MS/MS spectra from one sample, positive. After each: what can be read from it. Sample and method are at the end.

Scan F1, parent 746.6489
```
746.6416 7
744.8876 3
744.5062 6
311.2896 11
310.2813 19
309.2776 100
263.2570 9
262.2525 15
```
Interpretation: Tentative composition C43H88NO8+. This ion alone may not settle the call. Estimated probability 0.53. Observed at 660 s.
Peaks:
  746.6416: C43H88NO8+ precursor
  309.2776: C20H37O2+
  262.2525: C18H32N+

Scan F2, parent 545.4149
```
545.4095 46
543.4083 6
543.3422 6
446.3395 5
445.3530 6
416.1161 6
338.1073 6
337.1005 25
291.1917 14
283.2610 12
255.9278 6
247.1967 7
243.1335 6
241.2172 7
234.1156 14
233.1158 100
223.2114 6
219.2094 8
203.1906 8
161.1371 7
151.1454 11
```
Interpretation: C32H58NaO5+; most likely C32H58O5 as [M+Na]+. No structure assigned. This scan alone may not settle the call. Estimated probability 0.76. Observed at 660 s.
Peaks:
  545.4095: C32H58NaO5+ precursor
  291.1917: C16H28NaO3+
  283.2610: C18H35O2+
  233.1158: C14H17O3+
  219.2094: C16H27+

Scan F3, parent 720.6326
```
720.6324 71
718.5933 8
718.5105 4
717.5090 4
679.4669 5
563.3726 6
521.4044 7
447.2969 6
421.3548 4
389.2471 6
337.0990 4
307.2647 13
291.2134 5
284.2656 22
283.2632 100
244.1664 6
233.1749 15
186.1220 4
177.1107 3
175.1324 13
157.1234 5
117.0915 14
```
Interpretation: [M+NH4]+ of C41H82O8; a weak lead is CCCCCCCCCCCCCCCC(=O)OCCOCCOCCOCCOCCOCCOCCCCCCCCCCCCC or something close to it. This scan alone may not settle the call. Estimated probability 0.59. Observed at 662 s.
Candidates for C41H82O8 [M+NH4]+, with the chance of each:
  0.59 CCCCCCCCCCCCCCCC(=O)OCCOCCOCCOCCOCCOCCOCCCCCCCCCCCCC
  0.41 other
Peaks:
  720.6324: C41H86NO8+ precursor
  521.4044: C28H57O8+
  283.2632: C18H35O2+
  233.1749: C12H25O4+
  175.1324: C9H19O3+
  117.0915: C6H13O2+

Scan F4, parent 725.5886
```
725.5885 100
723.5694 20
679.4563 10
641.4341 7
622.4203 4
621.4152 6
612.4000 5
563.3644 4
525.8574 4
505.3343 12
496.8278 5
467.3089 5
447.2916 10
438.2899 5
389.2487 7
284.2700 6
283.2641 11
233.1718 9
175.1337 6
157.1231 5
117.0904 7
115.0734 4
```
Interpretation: Tentative composition C41H82NaO8+. This ion alone may not settle the call. Observed at 662 s.

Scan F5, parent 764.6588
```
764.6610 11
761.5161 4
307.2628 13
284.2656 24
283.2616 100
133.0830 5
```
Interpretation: Tentative composition C43H90NO9+. This scan alone may not settle the call. Estimated probability 0.70. Observed at 663 s.
Candidates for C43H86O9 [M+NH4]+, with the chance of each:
  0.34 CCCCCCCCCCCCCCCC(=O)OCCOCCOCCOCCOCCOCCOCCOCCCCCCCCCCCCC
  0.66 other
Peaks:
  764.6610: C43H90NO9+ precursor
  307.2628: C20H35O2+
  283.2616: C18H35O2+

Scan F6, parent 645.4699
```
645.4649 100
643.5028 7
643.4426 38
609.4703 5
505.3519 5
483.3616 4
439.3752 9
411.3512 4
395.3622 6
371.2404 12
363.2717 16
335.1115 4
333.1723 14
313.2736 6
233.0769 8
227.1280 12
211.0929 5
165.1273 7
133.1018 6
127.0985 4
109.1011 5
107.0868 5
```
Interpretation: Fragments with one fitting formula: 165.1273 C11H17O+, 109.1011 C8H13+. Observed at 663 s.

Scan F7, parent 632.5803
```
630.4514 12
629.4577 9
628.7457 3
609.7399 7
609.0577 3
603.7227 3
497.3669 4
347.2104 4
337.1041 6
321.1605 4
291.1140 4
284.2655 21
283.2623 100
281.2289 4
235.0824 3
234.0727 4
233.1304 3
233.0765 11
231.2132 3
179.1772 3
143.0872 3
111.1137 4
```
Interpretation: [M+NH4]+ of C37H74O6; a weak lead is CCCCCCCCCCCCCCCC(=O)OCCOCCOCCOCCOCCCCCCCCCCCCC or something close to it. Likely class: Fatty Acyls. This scan alone may not settle the call. Estimated probability 0.51. Observed at 663 s.
Candidates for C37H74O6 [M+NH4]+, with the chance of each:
  0.36 CCCCCCCCCCCCCCCC(=O)OCCOCCOCCOCCOCCCCCCCCCCCCC
  0.64 other
Peaks:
  283.2623: C18H35O2+

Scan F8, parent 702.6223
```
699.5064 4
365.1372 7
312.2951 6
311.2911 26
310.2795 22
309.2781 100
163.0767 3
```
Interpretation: Tentative composition C41H84NO7+. Estimated probability 0.55. Observed at 664 s.
Peaks:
  309.2781: C20H37O2+

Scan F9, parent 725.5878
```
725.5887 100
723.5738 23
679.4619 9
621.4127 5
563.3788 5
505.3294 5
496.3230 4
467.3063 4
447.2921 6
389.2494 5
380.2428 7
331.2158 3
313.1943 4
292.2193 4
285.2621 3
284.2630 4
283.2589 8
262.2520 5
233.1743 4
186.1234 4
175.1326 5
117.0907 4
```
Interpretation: Tentative composition C41H82NaO8+. This ion alone may not settle the call. Observed at 665 s.

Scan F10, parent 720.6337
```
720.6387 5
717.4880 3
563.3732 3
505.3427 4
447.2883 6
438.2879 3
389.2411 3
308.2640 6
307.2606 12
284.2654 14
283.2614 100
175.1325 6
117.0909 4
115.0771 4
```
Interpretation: [M+NH4]+ of C41H82O8; a weak lead is CCCCCCCCCCCCCCCC(=O)OCCOCCOCCOCCOCCOCCOCCCCCCCCCCCCC or something close to it. Estimated probability 0.61. Observed at 665 s.
Candidates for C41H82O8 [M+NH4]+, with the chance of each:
  0.61 CCCCCCCCCCCCCCCC(=O)OCCOCCOCCOCCOCCOCCOCCCCCCCCCCCCC
  0.39 other
Peaks:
  720.6387: C41H86NO8+ precursor
  307.2606: C20H35O2+
  283.2614: C18H35O2+
  175.1325: C9H19O3+

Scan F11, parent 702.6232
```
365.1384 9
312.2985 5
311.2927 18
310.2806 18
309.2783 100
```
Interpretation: Tentative composition C41H84NO7+. Estimated probability 0.55. Observed at 665 s.
Peaks:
  311.2927: C20H39O2+
  309.2783: C20H37O2+

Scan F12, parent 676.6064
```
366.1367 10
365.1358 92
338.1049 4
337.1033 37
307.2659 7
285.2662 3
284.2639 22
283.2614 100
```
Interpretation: Likely CCCCCCCCCCCCCCCC(=O)OCCOCCOCCOCCOCCOCCCCCCCCCCCCC or a close isomer (C39H78O7, [M+NH4]+). Observed at 668 s.

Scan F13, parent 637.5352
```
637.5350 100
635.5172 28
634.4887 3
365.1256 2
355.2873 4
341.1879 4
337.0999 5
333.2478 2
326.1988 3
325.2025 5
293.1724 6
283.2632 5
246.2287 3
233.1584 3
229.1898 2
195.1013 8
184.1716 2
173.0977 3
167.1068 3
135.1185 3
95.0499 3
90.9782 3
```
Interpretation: Tentative composition C39H73O6+. This scan alone may not settle the call. Observed at 668 s.

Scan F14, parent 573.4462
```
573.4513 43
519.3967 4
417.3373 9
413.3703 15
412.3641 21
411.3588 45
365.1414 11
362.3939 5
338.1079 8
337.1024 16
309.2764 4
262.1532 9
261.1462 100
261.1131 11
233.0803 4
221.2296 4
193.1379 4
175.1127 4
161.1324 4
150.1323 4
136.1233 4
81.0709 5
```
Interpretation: Tentative composition C36H61O5+. This scan alone may not settle the call. Observed at 670 s.

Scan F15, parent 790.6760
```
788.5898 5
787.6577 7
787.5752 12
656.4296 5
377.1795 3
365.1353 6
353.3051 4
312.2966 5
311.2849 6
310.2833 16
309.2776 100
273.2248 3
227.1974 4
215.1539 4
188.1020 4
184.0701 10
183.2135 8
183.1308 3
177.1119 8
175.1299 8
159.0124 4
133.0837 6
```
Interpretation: Tentative composition C45H92NO9+. This scan alone may not settle the call. Estimated probability 0.71. Observed at 676 s.
Peaks:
  309.2776: C20H37O2+
  159.0124: C2H7O8+

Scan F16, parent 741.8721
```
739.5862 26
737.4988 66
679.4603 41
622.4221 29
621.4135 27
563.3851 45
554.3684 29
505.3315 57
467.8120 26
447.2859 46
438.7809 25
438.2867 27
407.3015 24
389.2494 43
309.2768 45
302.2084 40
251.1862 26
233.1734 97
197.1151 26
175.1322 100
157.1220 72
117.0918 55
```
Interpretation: Fragments with one fitting formula: 157.1220 C9H17O2+. Observed at 678 s.

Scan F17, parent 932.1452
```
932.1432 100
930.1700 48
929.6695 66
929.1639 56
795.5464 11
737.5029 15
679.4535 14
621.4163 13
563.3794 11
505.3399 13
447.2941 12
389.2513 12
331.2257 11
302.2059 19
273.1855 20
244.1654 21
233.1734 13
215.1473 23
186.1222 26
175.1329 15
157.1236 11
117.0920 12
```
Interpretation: Not annotated. Observed at 679 s.

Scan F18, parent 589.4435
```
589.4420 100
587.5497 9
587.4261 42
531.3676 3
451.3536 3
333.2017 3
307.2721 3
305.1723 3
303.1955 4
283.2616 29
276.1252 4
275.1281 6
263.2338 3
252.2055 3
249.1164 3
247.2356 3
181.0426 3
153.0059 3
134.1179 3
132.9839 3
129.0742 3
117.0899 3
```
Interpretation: Tentative composition C36H61O6+. This scan alone may not settle the call. Observed at 679 s.

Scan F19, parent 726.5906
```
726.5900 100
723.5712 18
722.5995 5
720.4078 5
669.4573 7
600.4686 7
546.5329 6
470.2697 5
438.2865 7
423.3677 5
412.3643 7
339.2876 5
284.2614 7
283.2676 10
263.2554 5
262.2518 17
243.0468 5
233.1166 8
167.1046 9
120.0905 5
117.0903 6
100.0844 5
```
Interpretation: Unassigned. Observed at 680 s.

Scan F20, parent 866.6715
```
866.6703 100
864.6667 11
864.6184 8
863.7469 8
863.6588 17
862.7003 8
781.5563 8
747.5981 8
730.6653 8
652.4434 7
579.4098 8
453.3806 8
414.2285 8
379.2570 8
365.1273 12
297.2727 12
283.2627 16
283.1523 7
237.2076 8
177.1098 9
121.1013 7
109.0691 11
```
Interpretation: Tentative composition C48H93NNaO10+. This ion alone may not settle the call. Observed at 680 s.

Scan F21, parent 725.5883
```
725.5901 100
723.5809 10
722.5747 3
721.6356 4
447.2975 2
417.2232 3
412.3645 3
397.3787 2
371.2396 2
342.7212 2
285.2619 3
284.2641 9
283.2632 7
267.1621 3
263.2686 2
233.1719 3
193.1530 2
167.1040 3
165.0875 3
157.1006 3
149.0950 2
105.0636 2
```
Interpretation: Tentative composition C41H82NaO8+. This ion alone may not settle the call. Observed at 685 s.

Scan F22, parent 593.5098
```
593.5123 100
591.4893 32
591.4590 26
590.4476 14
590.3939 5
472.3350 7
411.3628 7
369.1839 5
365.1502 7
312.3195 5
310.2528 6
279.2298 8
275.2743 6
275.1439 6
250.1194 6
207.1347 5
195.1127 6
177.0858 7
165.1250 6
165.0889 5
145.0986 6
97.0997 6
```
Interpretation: Tentative composition C35H70NaO5+. This ion alone may not settle the call. Observed at 685 s.

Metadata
Species: Homo sapiens
Acquired on: maXis
Study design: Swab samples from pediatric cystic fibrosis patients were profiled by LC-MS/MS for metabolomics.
Method: maXis LC-MS/MS
Clinical group: pediatric cystic fibrosis
Study: Pediatric CF samples
Tags: Cystic fibrosis, pediatric
